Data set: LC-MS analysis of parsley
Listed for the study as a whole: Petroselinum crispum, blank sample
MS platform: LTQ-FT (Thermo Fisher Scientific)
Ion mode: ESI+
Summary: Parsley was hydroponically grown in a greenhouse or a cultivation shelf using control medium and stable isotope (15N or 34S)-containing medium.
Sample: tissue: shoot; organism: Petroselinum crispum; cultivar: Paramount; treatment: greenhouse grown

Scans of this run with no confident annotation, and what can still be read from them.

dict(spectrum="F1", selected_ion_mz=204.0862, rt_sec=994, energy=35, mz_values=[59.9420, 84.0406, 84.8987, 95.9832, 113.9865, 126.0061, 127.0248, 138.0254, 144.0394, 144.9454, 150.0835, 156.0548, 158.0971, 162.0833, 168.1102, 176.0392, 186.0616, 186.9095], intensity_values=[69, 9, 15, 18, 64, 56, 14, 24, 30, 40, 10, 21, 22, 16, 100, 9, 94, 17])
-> Precursor loses HCl to 168.1102. No confident formula. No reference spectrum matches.

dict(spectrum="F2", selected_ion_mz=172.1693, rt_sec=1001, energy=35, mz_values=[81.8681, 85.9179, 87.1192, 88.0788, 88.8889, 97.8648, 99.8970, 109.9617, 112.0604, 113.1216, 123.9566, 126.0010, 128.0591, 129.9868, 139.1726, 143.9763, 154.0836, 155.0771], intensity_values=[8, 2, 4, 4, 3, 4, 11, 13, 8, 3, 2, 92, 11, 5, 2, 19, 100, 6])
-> Tentative composition C10H22NO+. Some main peaks are unassigned, so the spectrum may be mixed.

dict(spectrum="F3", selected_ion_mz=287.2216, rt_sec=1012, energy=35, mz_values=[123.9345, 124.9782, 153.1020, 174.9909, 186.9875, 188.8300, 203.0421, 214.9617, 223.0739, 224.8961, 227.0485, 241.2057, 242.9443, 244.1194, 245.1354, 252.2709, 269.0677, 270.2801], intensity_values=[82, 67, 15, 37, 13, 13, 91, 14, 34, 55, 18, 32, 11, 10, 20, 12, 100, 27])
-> Tentative composition C16H31O4+. Some main peaks are unassigned, so the spectrum may be mixed.

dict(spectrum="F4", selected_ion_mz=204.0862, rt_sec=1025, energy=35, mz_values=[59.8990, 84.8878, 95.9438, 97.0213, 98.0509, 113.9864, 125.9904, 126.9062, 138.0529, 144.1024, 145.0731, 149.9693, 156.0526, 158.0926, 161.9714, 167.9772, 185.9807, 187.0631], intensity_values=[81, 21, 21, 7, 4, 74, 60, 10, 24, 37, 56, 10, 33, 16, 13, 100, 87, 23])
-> No confident formula. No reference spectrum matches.

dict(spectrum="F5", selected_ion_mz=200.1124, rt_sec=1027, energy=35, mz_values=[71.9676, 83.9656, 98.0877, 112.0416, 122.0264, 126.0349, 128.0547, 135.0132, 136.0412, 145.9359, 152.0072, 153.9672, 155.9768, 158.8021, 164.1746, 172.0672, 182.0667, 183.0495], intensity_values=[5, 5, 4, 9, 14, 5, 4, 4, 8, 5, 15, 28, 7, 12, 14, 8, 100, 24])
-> Tentative composition C6H18NO6+. This ion alone may not settle the call. Some main peaks are unassigned, so the spectrum may be mixed. The spectrum may be mixed.

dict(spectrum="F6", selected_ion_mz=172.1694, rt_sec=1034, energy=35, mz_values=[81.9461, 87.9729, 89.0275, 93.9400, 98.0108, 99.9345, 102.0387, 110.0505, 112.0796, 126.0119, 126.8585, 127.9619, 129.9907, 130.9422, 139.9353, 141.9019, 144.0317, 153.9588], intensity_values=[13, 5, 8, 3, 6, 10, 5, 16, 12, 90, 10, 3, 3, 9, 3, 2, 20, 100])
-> Tentative composition C10H22NO+. Some main peaks are unassigned, so the spectrum may be mixed.

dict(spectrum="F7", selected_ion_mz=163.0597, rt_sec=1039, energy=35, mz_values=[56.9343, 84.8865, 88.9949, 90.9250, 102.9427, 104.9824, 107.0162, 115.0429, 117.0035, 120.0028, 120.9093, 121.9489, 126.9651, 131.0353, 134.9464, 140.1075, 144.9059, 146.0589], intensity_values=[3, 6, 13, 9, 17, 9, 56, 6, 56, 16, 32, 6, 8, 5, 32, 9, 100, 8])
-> Tentative composition C6H11O5+. This ion alone may not settle the call. Some main peaks are unassigned, so the spectrum may be mixed.

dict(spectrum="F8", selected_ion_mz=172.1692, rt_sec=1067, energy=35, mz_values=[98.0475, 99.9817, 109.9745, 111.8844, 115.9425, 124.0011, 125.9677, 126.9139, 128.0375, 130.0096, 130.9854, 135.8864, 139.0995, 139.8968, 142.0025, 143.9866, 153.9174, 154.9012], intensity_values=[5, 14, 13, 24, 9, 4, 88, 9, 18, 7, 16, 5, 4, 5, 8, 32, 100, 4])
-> Tentative composition C10H22NO+. Some main peaks are unassigned, so the spectrum may be mixed.

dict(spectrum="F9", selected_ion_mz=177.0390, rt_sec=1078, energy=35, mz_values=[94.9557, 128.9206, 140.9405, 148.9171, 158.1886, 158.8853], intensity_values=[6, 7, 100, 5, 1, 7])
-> Tentative composition C6H9O6+. Some main peaks are unassigned, so the spectrum may be mixed.

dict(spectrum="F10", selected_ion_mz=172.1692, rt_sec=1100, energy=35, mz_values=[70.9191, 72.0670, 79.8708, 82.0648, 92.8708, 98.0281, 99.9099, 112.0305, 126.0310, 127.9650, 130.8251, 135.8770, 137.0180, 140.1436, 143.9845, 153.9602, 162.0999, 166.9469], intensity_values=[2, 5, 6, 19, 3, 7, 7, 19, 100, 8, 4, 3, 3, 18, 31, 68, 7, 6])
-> Tentative composition C10H22NO+. This scan alone may not settle the call. Some main peaks are unassigned, so the spectrum may be mixed. The spectrum may be mixed.

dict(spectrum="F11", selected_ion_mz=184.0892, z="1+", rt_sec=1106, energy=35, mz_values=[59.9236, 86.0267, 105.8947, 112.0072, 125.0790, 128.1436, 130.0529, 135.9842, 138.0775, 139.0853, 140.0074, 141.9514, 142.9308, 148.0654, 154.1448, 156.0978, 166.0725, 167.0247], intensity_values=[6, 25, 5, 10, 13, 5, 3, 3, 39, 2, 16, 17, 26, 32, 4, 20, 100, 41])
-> No confident formula. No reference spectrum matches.

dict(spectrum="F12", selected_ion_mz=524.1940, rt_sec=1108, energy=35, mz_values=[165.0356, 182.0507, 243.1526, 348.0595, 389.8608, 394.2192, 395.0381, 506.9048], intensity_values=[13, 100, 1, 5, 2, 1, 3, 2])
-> No confident formula. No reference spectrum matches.

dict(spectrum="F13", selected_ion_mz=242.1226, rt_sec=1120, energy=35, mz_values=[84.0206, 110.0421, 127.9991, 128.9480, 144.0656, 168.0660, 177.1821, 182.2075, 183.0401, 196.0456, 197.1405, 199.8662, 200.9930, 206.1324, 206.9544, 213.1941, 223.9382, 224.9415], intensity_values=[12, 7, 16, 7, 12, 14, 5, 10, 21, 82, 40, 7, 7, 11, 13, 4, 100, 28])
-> No confident formula. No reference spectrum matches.

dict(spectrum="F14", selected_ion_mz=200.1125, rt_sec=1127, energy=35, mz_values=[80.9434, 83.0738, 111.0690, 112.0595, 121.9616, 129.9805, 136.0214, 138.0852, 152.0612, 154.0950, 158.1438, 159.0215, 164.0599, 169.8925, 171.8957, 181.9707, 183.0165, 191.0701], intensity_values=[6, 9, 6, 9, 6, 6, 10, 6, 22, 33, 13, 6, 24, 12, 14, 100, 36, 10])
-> Tentative composition C6H18NO6+. This ion alone may not settle the call. Some main peaks are unassigned, so the spectrum may be mixed.

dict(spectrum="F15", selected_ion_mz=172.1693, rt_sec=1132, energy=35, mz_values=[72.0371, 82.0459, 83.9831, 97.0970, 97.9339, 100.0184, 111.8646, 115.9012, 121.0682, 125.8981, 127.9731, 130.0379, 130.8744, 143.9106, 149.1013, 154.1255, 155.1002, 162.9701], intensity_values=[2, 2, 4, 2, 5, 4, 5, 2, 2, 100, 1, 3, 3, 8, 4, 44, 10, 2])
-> Tentative composition C10H22NO+. Some main peaks are unassigned, so the spectrum may be mixed.

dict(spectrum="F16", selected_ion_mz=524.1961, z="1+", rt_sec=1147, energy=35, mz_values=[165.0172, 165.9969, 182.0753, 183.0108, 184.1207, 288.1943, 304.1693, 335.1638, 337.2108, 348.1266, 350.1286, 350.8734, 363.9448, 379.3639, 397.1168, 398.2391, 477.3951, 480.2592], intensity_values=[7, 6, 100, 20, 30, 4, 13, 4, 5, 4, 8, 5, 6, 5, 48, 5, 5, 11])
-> Formula candidates: C17H40N3O9P2S+ (75% of fragment height). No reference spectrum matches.

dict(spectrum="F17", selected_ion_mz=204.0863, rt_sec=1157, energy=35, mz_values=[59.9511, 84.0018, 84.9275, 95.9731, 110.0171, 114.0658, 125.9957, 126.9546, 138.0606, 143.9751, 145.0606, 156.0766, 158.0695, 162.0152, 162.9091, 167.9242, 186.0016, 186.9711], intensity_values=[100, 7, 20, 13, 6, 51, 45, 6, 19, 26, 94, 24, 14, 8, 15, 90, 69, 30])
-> No confident formula. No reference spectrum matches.

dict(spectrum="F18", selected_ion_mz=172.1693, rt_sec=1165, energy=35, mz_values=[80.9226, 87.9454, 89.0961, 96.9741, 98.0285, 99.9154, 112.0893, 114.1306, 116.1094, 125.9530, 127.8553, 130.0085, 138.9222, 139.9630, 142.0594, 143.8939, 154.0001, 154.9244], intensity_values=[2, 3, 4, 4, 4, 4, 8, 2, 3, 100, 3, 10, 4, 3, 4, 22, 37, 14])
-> Tentative composition C10H22NO+. This scan alone may not settle the call. Some main peaks are unassigned, so the spectrum may be mixed.

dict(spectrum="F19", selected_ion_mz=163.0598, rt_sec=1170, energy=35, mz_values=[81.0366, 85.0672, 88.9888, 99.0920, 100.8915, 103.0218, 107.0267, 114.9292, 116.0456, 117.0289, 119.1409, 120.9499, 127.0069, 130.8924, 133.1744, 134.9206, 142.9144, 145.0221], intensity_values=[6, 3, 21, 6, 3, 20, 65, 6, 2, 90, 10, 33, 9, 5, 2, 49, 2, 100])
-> Tentative composition C6H11O5+. This scan alone may not settle the call. Some main peaks are unassigned, so the spectrum may be mixed.

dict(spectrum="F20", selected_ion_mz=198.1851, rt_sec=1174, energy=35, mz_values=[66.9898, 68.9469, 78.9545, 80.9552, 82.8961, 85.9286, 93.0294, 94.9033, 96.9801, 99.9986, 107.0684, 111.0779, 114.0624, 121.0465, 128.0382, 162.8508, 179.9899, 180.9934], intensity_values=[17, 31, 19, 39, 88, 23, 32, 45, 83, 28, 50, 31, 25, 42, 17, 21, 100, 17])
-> Tentative composition C12H24NO+. Some main peaks are unassigned, so the spectrum may be mixed. The spectrum may be mixed.

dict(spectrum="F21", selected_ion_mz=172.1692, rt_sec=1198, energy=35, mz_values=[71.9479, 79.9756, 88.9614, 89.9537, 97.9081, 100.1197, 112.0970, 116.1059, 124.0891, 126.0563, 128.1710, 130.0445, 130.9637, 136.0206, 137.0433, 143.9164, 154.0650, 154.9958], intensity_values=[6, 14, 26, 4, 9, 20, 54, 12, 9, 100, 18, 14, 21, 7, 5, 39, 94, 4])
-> Tentative composition C10H22NO+. This scan alone may not settle the call. Some main peaks are unassigned, so the spectrum may be mixed.

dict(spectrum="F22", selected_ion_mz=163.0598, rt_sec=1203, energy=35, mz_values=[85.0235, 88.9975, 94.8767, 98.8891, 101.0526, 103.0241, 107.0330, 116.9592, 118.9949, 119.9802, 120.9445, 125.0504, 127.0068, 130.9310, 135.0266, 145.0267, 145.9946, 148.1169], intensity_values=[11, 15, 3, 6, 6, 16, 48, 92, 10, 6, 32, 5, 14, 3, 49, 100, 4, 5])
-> Tentative composition C6H11O5+. This scan alone may not settle the call. Some main peaks are unassigned, so the spectrum may be mixed. The spectrum may be mixed.

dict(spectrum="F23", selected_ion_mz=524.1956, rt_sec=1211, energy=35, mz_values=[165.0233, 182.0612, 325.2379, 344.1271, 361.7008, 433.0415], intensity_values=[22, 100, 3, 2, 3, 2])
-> Formula candidates: C25H36NO7P2+ (86% of fragment height). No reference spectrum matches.

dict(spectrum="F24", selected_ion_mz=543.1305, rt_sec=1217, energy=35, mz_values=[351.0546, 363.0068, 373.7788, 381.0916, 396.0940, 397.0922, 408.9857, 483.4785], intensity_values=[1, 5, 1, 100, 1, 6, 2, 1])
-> Formula candidates: C18H27N2O17+ (82% of fragment height). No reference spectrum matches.

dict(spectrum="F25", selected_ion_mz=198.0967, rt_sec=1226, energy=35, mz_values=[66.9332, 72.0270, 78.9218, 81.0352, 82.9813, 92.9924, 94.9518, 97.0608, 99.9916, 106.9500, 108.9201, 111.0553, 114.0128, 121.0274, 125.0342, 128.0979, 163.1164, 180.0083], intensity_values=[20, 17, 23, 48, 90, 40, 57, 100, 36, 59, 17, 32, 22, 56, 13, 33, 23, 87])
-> No confident formula. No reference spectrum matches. The spectrum may be mixed.
